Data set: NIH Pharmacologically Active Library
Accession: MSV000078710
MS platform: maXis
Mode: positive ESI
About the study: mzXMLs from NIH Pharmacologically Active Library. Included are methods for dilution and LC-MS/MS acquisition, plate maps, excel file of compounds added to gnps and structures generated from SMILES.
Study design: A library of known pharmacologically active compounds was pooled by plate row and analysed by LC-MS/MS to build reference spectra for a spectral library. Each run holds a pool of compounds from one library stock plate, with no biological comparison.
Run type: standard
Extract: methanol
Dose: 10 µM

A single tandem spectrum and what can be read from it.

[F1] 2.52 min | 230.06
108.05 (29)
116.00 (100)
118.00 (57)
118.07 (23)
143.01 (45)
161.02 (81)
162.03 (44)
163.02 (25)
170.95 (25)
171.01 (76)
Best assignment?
Tentatively Amiloride, NC(N)=NC(=O)c1nc(Cl)c(N)nc1N (C6H8ClN7O, [M+H]+). Estimated probability 0.58.
Ranked candidates for C6H8ClN7O [M+H]+: Amiloride, NC(N)=NC(=O)c1nc(Cl)c(N)nc1N (0.58); NN=CNC(=O)c1nc(Cl)c(N)nc1N (0.03); not listed (0.39)
